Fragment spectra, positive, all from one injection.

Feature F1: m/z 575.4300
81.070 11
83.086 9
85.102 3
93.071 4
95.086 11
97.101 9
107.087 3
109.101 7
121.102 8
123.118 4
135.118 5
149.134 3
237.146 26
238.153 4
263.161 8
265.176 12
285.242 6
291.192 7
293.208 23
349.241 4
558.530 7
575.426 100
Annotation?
Small ions: 109.101 C8H13+, 97.101 C7H13+, 95.086 C7H11+, 93.071 C7H9+, 85.102 C6H13+, 83.086 C6H11+, 81.070 C6H9+. Eluted at 9.1 min.

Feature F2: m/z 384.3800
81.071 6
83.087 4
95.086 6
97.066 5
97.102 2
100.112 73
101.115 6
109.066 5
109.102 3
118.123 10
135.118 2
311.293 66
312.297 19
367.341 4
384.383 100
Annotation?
Small ions: 118.123 C6H16NO+, 100.112 C6H14N+, 81.071 C6H9+. Eluted at 9.2 min.

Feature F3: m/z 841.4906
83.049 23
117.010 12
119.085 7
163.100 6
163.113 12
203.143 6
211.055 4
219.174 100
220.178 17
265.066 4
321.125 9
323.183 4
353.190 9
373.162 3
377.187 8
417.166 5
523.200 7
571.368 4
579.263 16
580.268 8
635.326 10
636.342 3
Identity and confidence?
Small ions: 119.085 C9H11+, 83.049 C5H7O+. Eluted at 9.2 min.

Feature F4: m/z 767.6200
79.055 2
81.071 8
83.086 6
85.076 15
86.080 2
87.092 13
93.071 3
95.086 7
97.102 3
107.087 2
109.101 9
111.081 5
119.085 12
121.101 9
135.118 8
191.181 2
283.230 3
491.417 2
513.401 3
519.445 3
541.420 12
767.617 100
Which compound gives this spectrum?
Small ions: 119.085 C9H11+, 109.101 C8H13+, 97.102 C7H13+, 93.071 C7H9+, 87.092 C4H11N2+, 85.076 C4H9N2+, 81.071 C6H9+, 79.055 C6H7+. Eluted at 9.3 min.

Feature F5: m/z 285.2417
81.070 22 C6H9+
82.074 3
83.086 10 C6H11+
84.090 1
85.101 27 C6H13+
89.060 5
95.086 35 C7H11+ (loss of C10H22O3)
96.090 3
97.101 11 C7H13+ (loss of C10H20O3)
103.075 5 C5H11O2+ (loss of C12H22O)
109.101 18 C8H13+ (loss of C9H20O3)
110.106 3
111.117 7 C8H15+ (loss of C9H18O3)
121.103 3
123.117 10
135.118 2
137.134 3
149.133 1 C11H17+ (loss of C6H16O3)
159.140 3
211.206 7 C14H27O+ (loss of C3H6O2)
229.216 9 C14H29O2+ (loss of C3H4O)
285.242 100 precursor
Identity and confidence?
A weak lead: MG 14:0, C17H34O4, [M+H-H2O]+. (p = 0.68). Eluted at 9.3 min.

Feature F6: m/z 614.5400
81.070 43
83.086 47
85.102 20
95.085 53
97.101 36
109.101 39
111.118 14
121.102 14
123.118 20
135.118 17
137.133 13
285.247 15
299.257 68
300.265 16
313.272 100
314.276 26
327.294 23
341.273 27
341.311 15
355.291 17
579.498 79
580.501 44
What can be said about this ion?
Small ions: 109.101 C8H13+, 97.101 C7H13+, 95.085 C7H11+, 85.102 C6H13+, 83.086 C6H11+, 81.070 C6H9+. Eluted at 9.4 min.

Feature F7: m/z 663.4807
81.071 1
99.117 3 C7H15+
127.112 1 C8H15O+
223.055 1
447.346 1
495.273 1
497.383 17
498.387 6
499.400 1
509.186 1
519.366 1 C29H52NaO6+ (loss of C8H16O2)
551.334 1
621.310 2
622.319 1
663.481 100 precursor
Identity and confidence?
C37H68NaO8+; most likely C37H68O8 as [M+Na]+. No structure assigned. (p = 0.73). Eluted at 9.4 min.
Structure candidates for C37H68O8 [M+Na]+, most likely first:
  27% CCCCC(CC)C(=O)OCC(COC(=O)C(CC)CCCC)(COC(=O)C(CC)CCCC)COC(=O)C(CC)CCCC
  17% [3-octanoyloxy-2,2-bis(octanoyloxymethyl)propyl] octanoate, CCCCCCCC(=O)OCC(COC(=O)CCCCCCC)(COC(=O)CCCCCCC)COC(=O)CCCCCCC
  6% CC(C)C(C(=O)OCC(COC(=O)C(C(C)C)C(C)C)(COC(=O)C(C(C)C)C(C)C)COC(=O)C(C(C)C)C(C)C)C(C)C
  4% CC(C)CCCCC(=O)OCC(COC(=O)CCCCC(C)C)(COC(=O)CCCCC(C)C)COC(=O)CCCCC(C)C
  4% CCCC(CCC)C(=O)OCC(COC(=O)C(CCC)CCC)(COC(=O)C(CCC)CCC)COC(=O)C(CCC)CCC
  42% none of these

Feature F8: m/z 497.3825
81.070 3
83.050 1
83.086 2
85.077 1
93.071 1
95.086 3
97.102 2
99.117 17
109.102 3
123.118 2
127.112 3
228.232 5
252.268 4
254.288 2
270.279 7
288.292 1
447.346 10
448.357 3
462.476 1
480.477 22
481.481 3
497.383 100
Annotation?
Small ions: 127.112 C8H15O+, 99.117 C7H15+, 97.102 C7H13+, 81.070 C6H9+. Eluted at 9.4 min.

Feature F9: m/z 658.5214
81.070 3
95.085 4 C7H11+
99.117 11 C7H15+
109.101 2
283.262 4 C18H35O2+
319.224 12
320.228 5
321.239 5
345.241 7 C22H33O3+
346.243 3
347.255 5
371.279 5 C21H39O5+
375.250 3
447.347 5
497.383 100 C29H53O6+ (loss of C8H19NO2)
498.387 34
499.388 4
Best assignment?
Tentatively CCCCC(CC)C(=O)OCC(COC(=O)C(CC)CCCC)(COC(=O)C(CC)CCCC)COC(=O)C(CC)CCCC or a related isomer (C37H68O8, [M+NH4]+). Likely class: Carboxylic acids and derivatives. (p = 0.50). Eluted at 9.4 min.
Structure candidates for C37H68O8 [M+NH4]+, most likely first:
  42% CCCCC(CC)C(=O)OCC(COC(=O)C(CC)CCCC)(COC(=O)C(CC)CCCC)COC(=O)C(CC)CCCC
  10% [3-octanoyloxy-2,2-bis(octanoyloxymethyl)propyl] octanoate, CCCCCCCC(=O)OCC(COC(=O)CCCCCCC)(COC(=O)CCCCCCC)COC(=O)CCCCCCC
  6% CCCC(CCC)C(=O)OCC(COC(=O)C(CCC)CCC)(COC(=O)C(CCC)CCC)COC(=O)C(CCC)CCC
  4% CC(C)C(C(=O)OCC(COC(=O)C(C(C)C)C(C)C)(COC(=O)C(C(C)C)C(C)C)COC(=O)C(C(C)C)C(C)C)C(C)C
  38% none of these

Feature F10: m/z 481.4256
81.070 50 C6H9+
83.086 27 C6H11+
85.028 100 C4H5O2+
85.101 31 C6H13+
89.061 7
95.085 89 C7H11+
97.101 30 C7H13+
109.101 58 C8H13+
110.105 3
111.117 12 C8H15+
121.102 7
123.117 26
135.118 7
137.134 7
151.149 3
183.176 5
211.208 7
229.219 7
243.232 14 C15H31O2+
282.283 4
447.344 16
481.424 87 precursor
Which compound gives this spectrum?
Tentative composition C30H57O4+. Eluted at 9.4 min.

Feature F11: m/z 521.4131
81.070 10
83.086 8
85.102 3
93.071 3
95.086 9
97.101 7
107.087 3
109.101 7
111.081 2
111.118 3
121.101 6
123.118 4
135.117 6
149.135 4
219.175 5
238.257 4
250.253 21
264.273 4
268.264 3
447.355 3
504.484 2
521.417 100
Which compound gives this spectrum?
Small ions: 135.117 C10H15+, 109.101 C8H13+, 97.101 C7H13+, 95.086 C7H11+, 85.102 C6H13+, 83.086 C6H11+, 81.070 C6H9+. Formula candidates: C31H57N2O2S+, score 0.45. Eluted at 9.4 min.

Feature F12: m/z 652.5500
81.071 42 C6H9+
83.086 32 C6H11+
85.102 19 C6H13+
93.071 21 C7H9+
95.085 48 C7H11+
97.101 23 C7H13+
107.087 18
109.102 26
121.101 26
123.117 22
135.117 29 C10H15+
261.225 17
311.257 32 C19H35O3+
313.273 100 C19H37O3+
314.282 18
337.280 26
339.289 92 C21H39O3+
340.299 21 C24H38N+
447.356 15
585.460 15
617.513 58 C39H69O5+ (loss of H2O + NH3)
618.517 20
Which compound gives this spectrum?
Tentative composition C39H74NO6+. This ion alone may not settle the call. (p = 0.66). Eluted at 9.5 min.

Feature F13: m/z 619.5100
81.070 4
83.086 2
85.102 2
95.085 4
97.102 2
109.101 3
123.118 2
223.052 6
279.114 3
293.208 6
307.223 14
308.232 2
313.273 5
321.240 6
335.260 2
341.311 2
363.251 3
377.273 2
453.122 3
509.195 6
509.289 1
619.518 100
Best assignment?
Small ions: 109.101 C8H13+, 95.085 C7H11+, 83.086 C6H11+, 81.070 C6H9+. Eluted at 9.5 min.

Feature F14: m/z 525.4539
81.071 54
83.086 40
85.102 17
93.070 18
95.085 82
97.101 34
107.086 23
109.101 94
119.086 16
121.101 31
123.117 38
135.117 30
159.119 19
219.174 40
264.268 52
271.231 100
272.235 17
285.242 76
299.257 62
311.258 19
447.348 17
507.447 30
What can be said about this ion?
Small ions: 135.117 C10H15+, 119.086 C9H11+, 109.101 C8H13+, 107.086 C8H11+, 97.101 C7H13+, 95.085 C7H11+, 93.070 C7H9+, 83.086 C6H11+. Eluted at 9.5 min.

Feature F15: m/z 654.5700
81.070 37 C6H9+
83.086 38 C6H11+
93.071 14 C7H9+
95.086 43 C7H11+
97.101 36 C7H13+
109.101 35 C8H13+
111.118 15
121.101 31
123.118 13
135.118 18
149.134 12
299.262 14 C21H33N+•
311.257 46 C19H35O3+
312.265 12
313.277 13 C22H35N+•
339.290 100 C21H39O3+
340.292 29
341.309 13 C24H39N+•
355.284 34 C21H39O4+
383.315 19 C23H43O4+
619.531 60 C39H71O5+ (loss of H2O + NH3)
620.534 27
Annotation?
Tentative composition C39H76NO6+. Eluted at 9.6 min.

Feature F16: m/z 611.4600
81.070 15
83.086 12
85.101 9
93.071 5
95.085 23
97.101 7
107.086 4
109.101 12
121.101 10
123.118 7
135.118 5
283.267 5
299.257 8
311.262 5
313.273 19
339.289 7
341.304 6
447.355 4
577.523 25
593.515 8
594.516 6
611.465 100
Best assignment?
Small ions: 109.101 C8H13+, 97.101 C7H13+, 95.085 C7H11+, 93.071 C7H9+, 85.101 C6H13+, 83.086 C6H11+, 81.070 C6H9+. Eluted at 9.6 min.

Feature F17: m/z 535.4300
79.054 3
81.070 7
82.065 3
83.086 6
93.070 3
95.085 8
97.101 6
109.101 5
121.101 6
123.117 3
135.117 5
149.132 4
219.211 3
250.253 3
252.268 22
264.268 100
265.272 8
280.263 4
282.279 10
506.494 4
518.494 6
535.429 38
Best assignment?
Small ions: 135.117 C10H15+, 109.101 C8H13+, 97.101 C7H13+, 95.085 C7H11+, 83.086 C6H11+, 81.070 C6H9+. Formula candidates: C28H59N2O7+, score 0.08. Eluted at 9.7 min.

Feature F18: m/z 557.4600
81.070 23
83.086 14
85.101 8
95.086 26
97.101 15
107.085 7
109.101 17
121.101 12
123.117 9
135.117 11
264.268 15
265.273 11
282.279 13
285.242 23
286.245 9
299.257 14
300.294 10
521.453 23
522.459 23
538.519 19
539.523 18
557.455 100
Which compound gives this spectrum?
Small ions: 135.117 C10H15+, 109.101 C8H13+, 107.085 C8H11+, 97.101 C7H13+, 95.086 C7H11+, 85.101 C6H13+, 83.086 C6H11+, 81.070 C6H9+. Eluted at 9.8 min.

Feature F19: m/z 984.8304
83.086 14 C6H11+
85.101 100 C6H13+
86.105 6
97.101 20 C7H13+
99.117 16 C7H15+
101.097 5
111.117 13 C8H15+
113.133 7 C8H17+
117.091 36 C6H13O2+
125.132 6 C9H17+
127.150 6
141.165 4
155.182 5
169.198 5
175.133 6 C9H19O3+
183.213 5
253.289 10 C18H37+
311.329 17 C21H43O+
369.372 17 C24H49O2+
370.383 4
447.346 20 C28H47O4+
448.350 6
What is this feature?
C54H114NO13+; most likely C54H110O13 as [M+NH4]+. No structure assigned. (p = 0.82). Eluted at 9.8 min.
Structure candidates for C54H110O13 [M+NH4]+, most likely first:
  16% CCCCCCCCCCCCCCCCCCOCC(C)OCC(C)OCC(C)OCC(C)OCC(C)OCC(C)OCC(C)OCC(C)OCC(C)OCC(C)OCC(C)OCC(C)O (in silico)
  84% none of these

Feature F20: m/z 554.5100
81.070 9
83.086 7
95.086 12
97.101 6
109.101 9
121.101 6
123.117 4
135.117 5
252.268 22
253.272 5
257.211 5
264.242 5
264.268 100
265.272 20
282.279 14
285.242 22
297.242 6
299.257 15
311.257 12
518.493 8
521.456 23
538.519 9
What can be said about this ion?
Small ions: 135.117 C10H15+, 109.101 C8H13+, 97.101 C7H13+, 95.086 C7H11+, 83.086 C6H11+, 81.070 C6H9+. Eluted at 9.8 min.

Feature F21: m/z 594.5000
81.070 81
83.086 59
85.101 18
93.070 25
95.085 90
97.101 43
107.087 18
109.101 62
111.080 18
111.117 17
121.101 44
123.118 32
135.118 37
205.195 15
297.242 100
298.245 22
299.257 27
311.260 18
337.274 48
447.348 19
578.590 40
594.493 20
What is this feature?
Small ions: 111.117 C8H15+, 111.080 C7H11O+, 109.101 C8H13+, 97.101 C7H13+, 95.085 C7H11+, 93.070 C7H9+, 85.101 C6H13+, 83.086 C6H11+, 81.070 C6H9+. Formula candidates: C38H64N3O2+, score 0.08. Eluted at 9.8 min.

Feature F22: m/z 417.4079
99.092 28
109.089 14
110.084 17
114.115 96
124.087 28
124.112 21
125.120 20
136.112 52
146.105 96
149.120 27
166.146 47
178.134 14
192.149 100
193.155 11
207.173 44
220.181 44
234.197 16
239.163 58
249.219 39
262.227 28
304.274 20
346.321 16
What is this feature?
Small ions: 136.112 C9H14N+, 124.112 C8H14N+, 99.092 C5H11N2+. Eluted at 9.9 min.

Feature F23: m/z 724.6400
81.070 72 C6H9+
83.086 31 C6H11+
85.101 24 C6H13+
95.085 100 C7H11+
97.101 31 C7H13+
109.101 76 C8H13+
111.081 19
119.085 23 C9H11+
121.101 31
123.117 29
135.117 23 C10H15+
453.393 59 C28H53O4+
454.399 21
465.393 21 C29H53O4+
467.410 31 C29H55O4+
479.410 59 C30H55O4+
480.410 19
481.425 70 C30H57O4+
482.429 30
493.425 45 C31H57O4+
494.430 23
507.439 39 C32H59O4+
What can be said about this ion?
C44H86NO6+; most likely C44H82O6 as [M+NH4]+. No structure assigned. Likely class: Glycerolipids. (p = 0.85). Eluted at 9.9 min.

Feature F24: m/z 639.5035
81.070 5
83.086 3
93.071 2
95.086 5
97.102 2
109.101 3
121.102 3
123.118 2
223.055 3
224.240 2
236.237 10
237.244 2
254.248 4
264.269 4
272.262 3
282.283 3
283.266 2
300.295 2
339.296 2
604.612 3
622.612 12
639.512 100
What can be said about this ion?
Small ions: 109.101 C8H13+, 97.102 C7H13+, 95.086 C7H11+, 93.071 C7H9+, 83.086 C6H11+, 81.070 C6H9+. Eluted at 10.0 min.

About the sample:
The study covers: Homo sapiens, Propionibacterium acnes
MS platform: Q Exactive
Preparation in this study: Hair follicle extracts analysed by LC-MS/MS on a Q Exactive (untargeted); targeted detection on a triple quadrupole.
Title: hair follicles propimycin detection
